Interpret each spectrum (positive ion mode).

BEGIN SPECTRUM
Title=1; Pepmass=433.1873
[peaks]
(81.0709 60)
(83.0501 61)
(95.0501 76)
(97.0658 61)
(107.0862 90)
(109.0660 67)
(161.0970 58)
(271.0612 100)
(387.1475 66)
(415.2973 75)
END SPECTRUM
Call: C23H29O8+; most likely C23H28O8 as [M+H]+. No structure assigned. Estimated probability 0.86. It comes off at 331 s.
Assigned peaks: 81.0709 C6H9+; 83.0501 C5H7O+; 95.0501 C6H7O+; 97.0658 C6H9O+; 107.0862 C8H11+; 109.0660 C7H9O+; 161.0970 C11H13O+; 271.0612 C15H11O5+; 387.1475 C21H23O7+ loss of C2H6O

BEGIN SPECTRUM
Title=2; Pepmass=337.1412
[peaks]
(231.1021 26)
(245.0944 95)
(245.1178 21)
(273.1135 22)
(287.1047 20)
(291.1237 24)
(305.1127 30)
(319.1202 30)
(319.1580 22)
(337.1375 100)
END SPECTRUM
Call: No formula scored well. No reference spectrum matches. It comes off at 318 s.

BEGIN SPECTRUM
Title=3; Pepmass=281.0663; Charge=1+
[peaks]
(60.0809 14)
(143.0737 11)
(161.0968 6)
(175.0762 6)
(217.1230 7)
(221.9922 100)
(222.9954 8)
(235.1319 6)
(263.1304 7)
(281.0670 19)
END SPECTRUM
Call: C13H18BrN2+; most likely C13H18BrN2 as [M]+. No structure assigned. Estimated probability 0.81. It comes off at 335 s.
Assigned peaks: 60.0809 C3H10N+; 143.0737 C10H9N+•; 221.9922 C10H9BrN+ loss of C3H9N; 281.0670 C13H18BrN2+ (precursor)
Possible structures for C13H18BrN2 [M]+ (probability): 2-(5-bromo-1H-indol-3-yl)ethyl-trimethylazanium, C[N+](C)(C)CCc1c[nH]c2ccc(Br)cc12 (0.16); C[N+](C)(C)CCc1c[nH]c2cc(Br)ccc12 (in silico) (0.05); something else (0.79)

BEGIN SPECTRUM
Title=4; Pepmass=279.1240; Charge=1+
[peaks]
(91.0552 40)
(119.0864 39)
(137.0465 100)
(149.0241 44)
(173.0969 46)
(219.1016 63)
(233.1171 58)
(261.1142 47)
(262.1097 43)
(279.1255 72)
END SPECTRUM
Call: C15H19O5+; most likely C15H18O5 as [M+H]+. No structure assigned. Estimated probability 0.90. It comes off at 339 s.
Assigned peaks: 91.0552 C7H7+; 119.0864 C9H11+; 149.0241 C8H5O3+; 173.0969 C12H13O+; 219.1016 C13H15O3+ loss of C2H4O2; 261.1142 C15H17O4+ loss of H2O; 279.1255 C15H19O5+ (precursor)

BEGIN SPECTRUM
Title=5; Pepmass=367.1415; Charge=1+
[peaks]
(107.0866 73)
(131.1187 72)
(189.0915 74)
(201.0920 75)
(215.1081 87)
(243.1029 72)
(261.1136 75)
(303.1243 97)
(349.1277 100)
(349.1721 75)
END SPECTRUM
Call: C18H23O8+; most likely C18H22O8 as [M+H]+. No structure assigned. Estimated probability 0.83. It comes off at 332 s.
Assigned peaks: 107.0866 C8H11+; 189.0915 C12H13O2+; 201.0920 C13H13O2+; 215.1081 C14H15O2+; 243.1029 C15H15O3+; 261.1136 C15H17O4+; 303.1243 C17H19O5+ loss of CH2O2 + H2O

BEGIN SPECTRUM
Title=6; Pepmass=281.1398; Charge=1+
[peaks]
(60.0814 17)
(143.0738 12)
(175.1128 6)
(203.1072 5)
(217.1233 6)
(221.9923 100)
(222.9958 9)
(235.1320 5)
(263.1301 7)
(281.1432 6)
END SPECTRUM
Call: Best ion formula, uncertain: C15H21O5+. Another ion of the same compound would help confirm this. Much of the strong signal is not assigned to this ion. It comes off at 333 s.

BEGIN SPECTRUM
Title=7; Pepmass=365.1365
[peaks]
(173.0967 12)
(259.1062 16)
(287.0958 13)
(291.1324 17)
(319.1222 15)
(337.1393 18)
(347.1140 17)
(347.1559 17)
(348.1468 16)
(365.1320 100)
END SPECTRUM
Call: Reads as calcium adduct ion (CaC14H26N2O5Na+). Estimated probability 0.54. It comes off at 310 s.

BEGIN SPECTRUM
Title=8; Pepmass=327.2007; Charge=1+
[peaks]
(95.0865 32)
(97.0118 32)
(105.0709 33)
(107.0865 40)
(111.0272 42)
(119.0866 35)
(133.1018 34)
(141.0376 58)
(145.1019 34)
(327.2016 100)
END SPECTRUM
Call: Best ion formula, uncertain: C18H31O3S+. A better scan would help confirm this. Estimated probability 0.81. It comes off at 328 s.
Assigned peaks: 95.0865 C7H11+; 97.0118 C5H5S+; 105.0709 C8H9+; 107.0865 C8H11+; 111.0272 C6H7S+; 119.0866 C9H11+; 141.0376 C7H9OS+; 145.1019 C11H13+; 327.2016 C18H31O3S+ (precursor)

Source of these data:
Listed for the study as a whole: Synechococcus, environmental samples
MS platform: Q Exactive
Method: Pos mode, MS2
Project: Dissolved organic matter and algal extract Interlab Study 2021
Tags: Marine water, Phytoplankton
